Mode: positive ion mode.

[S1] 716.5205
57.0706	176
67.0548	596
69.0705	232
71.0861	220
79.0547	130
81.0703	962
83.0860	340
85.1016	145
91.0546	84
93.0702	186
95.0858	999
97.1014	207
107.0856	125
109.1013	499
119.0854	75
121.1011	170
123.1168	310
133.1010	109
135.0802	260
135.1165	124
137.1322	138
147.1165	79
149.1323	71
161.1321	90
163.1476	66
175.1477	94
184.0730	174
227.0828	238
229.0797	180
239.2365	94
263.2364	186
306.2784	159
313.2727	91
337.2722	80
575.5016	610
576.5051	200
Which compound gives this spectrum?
By mass alone: 163.1476 C12H19+, 161.1321 C12H17+, 149.1323 C11H17+, 147.1165 C11H15+, 137.1322 C10H17+, 135.1165 C10H15+, 135.0802 C9H11O+, 133.1010 C10H13+, 123.1168 C9H15+, 119.0854 C9H11+, 109.1013 C8H13+, 107.0856 C8H11+, 97.1014 C7H13+, 95.0858 C7H11+, 93.0702 C7H9+, 91.0546 C7H7+. Formula: undetermined. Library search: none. It comes off at 52.7 min.

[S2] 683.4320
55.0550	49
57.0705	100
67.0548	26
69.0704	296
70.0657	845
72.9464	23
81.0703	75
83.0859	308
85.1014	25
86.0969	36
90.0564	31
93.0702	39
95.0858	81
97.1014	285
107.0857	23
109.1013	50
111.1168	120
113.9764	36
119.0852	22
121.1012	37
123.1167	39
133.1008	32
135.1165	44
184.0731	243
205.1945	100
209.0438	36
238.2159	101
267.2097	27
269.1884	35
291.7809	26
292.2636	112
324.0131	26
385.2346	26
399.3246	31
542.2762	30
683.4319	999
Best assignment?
By mass alone: 135.1165 C10H15+, 111.1168 C8H15+, 109.1013 C8H13+, 97.1014 C7H13+, 95.0858 C7H11+. Formula: undetermined. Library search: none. It comes off at 52.7 min.

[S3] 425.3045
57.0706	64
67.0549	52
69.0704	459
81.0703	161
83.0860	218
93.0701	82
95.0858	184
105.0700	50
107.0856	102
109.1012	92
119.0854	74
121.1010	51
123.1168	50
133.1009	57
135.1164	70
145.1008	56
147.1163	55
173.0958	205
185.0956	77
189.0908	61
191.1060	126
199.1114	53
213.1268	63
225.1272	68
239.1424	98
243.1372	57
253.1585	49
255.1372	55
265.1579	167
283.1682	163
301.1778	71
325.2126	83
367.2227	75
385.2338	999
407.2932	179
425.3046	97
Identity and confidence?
By mass alone: 147.1163 C11H15+, 145.1008 C11H13+, 135.1164 C10H15+, 133.1009 C10H13+, 123.1168 C9H15+, 119.0854 C9H11+, 109.1012 C8H13+, 107.0856 C8H11+, 105.0700 C8H9+, 95.0858 C7H11+, 93.0701 C7H9+. Formula: undetermined. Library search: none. It comes off at 52.7 min.

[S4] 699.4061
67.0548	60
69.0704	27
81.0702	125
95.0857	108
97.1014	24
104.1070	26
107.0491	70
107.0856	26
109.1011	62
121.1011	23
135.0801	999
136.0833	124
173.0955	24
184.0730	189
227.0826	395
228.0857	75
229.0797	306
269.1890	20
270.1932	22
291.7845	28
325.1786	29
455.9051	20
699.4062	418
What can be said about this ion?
By mass alone: 135.0801 C9H11O+, 109.1011 C8H13+, 107.0491 C7H7O+, 95.0857 C7H11+, 81.0702 C6H9+. Formula: undetermined. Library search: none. It comes off at 52.7 min.

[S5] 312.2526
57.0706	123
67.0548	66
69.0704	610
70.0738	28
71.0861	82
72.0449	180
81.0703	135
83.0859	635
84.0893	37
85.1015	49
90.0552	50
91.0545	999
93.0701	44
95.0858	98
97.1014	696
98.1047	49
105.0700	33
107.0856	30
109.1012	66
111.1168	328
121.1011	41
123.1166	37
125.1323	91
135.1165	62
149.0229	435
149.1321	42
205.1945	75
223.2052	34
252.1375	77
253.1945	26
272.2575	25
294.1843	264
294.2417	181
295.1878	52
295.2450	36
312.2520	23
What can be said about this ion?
By mass alone: 135.1165 C10H15+, 125.1323 C9H17+, 111.1168 C8H15+, 109.1012 C8H13+, 97.1014 C7H13+, 95.0858 C7H11+, 91.0545 C7H7+, 90.0552 C3H8NO2+. Commonly read as 91.0545 (benzyl or tropylium), though other structures fit. Formula: undetermined. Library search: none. It comes off at 52.7 min.

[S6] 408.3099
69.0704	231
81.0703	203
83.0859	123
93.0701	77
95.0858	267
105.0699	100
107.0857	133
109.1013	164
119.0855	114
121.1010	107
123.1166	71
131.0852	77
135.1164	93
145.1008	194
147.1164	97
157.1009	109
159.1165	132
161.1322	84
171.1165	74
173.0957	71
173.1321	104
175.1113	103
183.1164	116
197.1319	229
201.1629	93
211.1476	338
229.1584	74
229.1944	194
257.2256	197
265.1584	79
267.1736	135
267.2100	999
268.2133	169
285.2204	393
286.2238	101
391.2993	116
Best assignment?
By mass alone: 173.1321 C13H17+, 171.1165 C13H15+, 161.1322 C12H17+, 159.1165 C12H15+, 157.1009 C12H13+, 147.1164 C11H15+, 145.1008 C11H13+, 135.1164 C10H15+, 131.0852 C10H11+, 123.1166 C9H15+, 119.0855 C9H11+, 109.1013 C8H13+, 107.0857 C8H11+, 105.0699 C8H9+, 95.0858 C7H11+, 93.0701 C7H9+. Formula: undetermined. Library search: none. It comes off at 52.8 min.

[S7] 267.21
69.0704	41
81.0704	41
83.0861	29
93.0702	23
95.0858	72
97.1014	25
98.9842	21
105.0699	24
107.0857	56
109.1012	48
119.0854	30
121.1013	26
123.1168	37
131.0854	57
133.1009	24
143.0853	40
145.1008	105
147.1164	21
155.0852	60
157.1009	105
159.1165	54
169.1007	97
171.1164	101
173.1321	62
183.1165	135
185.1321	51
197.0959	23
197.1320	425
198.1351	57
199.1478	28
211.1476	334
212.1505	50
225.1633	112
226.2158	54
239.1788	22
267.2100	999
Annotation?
By mass alone: 173.1321 C13H17+, 171.1164 C13H15+, 169.1007 C13H13+, 159.1165 C12H15+, 157.1009 C12H13+, 155.0852 C12H11+, 145.1008 C11H13+, 143.0853 C11H11+, 133.1009 C10H13+, 131.0854 C10H11+, 123.1168 C9H15+, 119.0854 C9H11+, 109.1012 C8H13+, 107.0857 C8H11+, 105.0699 C8H9+, 97.1014 C7H13+, 95.0858 C7H11+, 93.0702 C7H9+. Formula: undetermined. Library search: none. It comes off at 52.8 min.

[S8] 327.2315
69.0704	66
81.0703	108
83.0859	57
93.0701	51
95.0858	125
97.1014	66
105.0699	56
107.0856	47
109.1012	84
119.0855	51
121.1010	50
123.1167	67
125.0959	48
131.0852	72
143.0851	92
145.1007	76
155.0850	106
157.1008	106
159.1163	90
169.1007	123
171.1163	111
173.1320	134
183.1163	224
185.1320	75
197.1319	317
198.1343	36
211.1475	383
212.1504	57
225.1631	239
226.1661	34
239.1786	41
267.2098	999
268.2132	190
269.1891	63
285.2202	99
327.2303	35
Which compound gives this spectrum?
By mass alone: 173.1320 C13H17+, 171.1163 C13H15+, 169.1007 C13H13+, 159.1163 C12H15+, 157.1008 C12H13+, 155.0850 C12H11+, 145.1007 C11H13+, 143.0851 C11H11+, 131.0852 C10H11+, 123.1167 C9H15+, 119.0855 C9H11+, 109.1012 C8H13+, 105.0699 C8H9+, 97.1014 C7H13+, 95.0858 C7H11+, 93.0701 C7H9+. Formula: undetermined. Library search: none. It comes off at 52.8 min.

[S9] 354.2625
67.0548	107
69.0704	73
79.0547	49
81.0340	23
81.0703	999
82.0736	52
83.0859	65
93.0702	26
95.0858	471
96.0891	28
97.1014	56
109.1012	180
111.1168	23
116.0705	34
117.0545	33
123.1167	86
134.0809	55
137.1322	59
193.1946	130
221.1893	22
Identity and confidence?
By mass alone: 137.1322 C10H17+, 134.0809 C5H12NO3+, 123.1167 C9H15+, 109.1012 C8H13+, 97.1014 C7H13+, 95.0858 C7H11+. Formula: undetermined. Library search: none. It comes off at 52.7 min.

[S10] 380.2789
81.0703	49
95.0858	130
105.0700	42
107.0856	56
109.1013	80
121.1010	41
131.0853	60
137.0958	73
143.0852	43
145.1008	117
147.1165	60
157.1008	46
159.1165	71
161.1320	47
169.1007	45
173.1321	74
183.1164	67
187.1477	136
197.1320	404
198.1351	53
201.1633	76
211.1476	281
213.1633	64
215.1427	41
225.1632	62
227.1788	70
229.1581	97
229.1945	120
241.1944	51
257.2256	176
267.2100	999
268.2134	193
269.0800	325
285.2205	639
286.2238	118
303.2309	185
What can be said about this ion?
By mass alone: 173.1321 C13H17+, 159.1165 C12H15+, 147.1165 C11H15+, 145.1008 C11H13+, 137.0958 C9H13O+, 131.0853 C10H11+, 109.1013 C8H13+, 107.0856 C8H11+, 95.0858 C7H11+. Formula: undetermined. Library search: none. It comes off at 52.8 min.

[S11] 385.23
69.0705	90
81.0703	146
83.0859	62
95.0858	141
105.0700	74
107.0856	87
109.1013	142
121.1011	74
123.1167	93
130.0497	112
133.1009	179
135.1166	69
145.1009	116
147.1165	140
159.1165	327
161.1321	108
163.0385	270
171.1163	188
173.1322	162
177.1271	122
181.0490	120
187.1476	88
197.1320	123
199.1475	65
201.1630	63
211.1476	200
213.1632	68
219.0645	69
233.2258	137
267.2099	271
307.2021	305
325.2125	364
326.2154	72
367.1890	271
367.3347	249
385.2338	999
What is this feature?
By mass alone: 173.1322 C13H17+, 171.1163 C13H15+, 161.1321 C12H17+, 159.1165 C12H15+, 147.1165 C11H15+, 145.1009 C11H13+, 135.1166 C10H15+, 133.1009 C10H13+, 130.0497 C5H8NO3+, 123.1167 C9H15+, 109.1013 C8H13+, 107.0856 C8H11+, 105.0700 C8H9+, 95.0858 C7H11+. Formula: undetermined. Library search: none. It comes off at 52.8 min.

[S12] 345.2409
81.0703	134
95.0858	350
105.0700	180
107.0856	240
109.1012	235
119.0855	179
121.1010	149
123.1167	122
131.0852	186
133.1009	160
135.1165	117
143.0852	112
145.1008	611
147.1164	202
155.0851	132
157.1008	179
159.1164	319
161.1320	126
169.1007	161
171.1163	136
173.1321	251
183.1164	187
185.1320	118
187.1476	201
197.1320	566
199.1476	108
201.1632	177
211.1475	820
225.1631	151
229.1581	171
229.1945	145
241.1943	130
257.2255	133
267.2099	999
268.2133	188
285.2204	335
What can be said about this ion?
By mass alone: 173.1321 C13H17+, 171.1163 C13H15+, 169.1007 C13H13+, 161.1320 C12H17+, 159.1164 C12H15+, 157.1008 C12H13+, 155.0851 C12H11+, 147.1164 C11H15+, 145.1008 C11H13+, 143.0852 C11H11+, 135.1165 C10H15+, 133.1009 C10H13+, 131.0852 C10H11+, 123.1167 C9H15+, 119.0855 C9H11+, 109.1012 C8H13+, 107.0856 C8H11+, 105.0700 C8H9+, 95.0858 C7H11+. Formula: undetermined. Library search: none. It comes off at 52.8 min.

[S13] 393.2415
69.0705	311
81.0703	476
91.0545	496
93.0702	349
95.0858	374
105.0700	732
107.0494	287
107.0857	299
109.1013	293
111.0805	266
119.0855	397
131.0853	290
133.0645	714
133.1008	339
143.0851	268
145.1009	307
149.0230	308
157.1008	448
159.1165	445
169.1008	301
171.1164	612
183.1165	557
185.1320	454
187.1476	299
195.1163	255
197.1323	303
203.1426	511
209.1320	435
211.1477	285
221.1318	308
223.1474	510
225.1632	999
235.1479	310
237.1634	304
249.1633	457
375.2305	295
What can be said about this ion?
By mass alone: 171.1164 C13H15+, 169.1008 C13H13+, 159.1165 C12H15+, 157.1008 C12H13+, 145.1009 C11H13+, 143.0851 C11H11+, 133.1008 C10H13+, 131.0853 C10H11+, 119.0855 C9H11+, 111.0805 C7H11O+, 109.1013 C8H13+, 107.0857 C8H11+, 107.0494 C7H7O+, 105.0700 C8H9+, 95.0858 C7H11+, 93.0702 C7H9+, 91.0545 C7H7+. Commonly read as 91.0545 (benzyl or tropylium), though other structures fit. Formula: undetermined. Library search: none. It comes off at 52.8 min.

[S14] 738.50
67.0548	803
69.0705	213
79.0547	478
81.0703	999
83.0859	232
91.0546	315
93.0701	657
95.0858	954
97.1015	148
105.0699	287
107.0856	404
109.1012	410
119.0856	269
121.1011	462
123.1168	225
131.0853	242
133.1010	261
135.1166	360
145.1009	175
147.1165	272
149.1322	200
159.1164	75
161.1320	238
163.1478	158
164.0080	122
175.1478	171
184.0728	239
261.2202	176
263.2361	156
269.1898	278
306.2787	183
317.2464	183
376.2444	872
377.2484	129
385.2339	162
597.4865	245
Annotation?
By mass alone: 163.1478 C12H19+, 161.1320 C12H17+, 159.1164 C12H15+, 149.1322 C11H17+, 147.1165 C11H15+, 145.1009 C11H13+, 135.1166 C10H15+, 133.1010 C10H13+, 131.0853 C10H11+, 123.1168 C9H15+, 119.0856 C9H11+, 109.1012 C8H13+, 107.0856 C8H11+, 105.0699 C8H9+, 97.1015 C7H13+, 95.0858 C7H11+, 93.0701 C7H9+, 91.0546 C7H7+, 83.0859 C6H11+. Commonly read as 91.0546 (benzyl or tropylium), though other structures fit. Formula: undetermined. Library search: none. It comes off at 52.8 min.

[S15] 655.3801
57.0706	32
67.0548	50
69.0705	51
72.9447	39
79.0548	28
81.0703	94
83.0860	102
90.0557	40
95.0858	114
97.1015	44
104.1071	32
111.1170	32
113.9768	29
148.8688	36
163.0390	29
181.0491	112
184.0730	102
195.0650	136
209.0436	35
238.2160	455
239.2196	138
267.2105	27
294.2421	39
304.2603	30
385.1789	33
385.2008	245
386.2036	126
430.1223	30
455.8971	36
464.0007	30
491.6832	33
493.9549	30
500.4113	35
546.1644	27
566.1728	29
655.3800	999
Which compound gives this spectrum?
By mass alone: 111.1170 C8H15+, 104.1071 C5H14NO+, 97.1015 C7H13+, 95.0858 C7H11+. Formula: undetermined. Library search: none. It comes off at 52.8 min.

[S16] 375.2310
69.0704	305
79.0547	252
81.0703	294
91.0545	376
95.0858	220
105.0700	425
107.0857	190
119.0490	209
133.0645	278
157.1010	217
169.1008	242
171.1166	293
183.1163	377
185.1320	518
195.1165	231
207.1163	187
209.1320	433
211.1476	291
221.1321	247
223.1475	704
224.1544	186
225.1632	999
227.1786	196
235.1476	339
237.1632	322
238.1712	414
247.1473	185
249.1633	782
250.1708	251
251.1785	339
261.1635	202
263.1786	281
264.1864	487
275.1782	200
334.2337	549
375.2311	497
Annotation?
Reads as calcium adduct ion (CaC17H37NO5+). (p = 0.59). It comes off at 52.7 min.

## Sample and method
Source: Aspergillus wentii
MS platform: Q Exactive
Title: FAC-MS A terreus
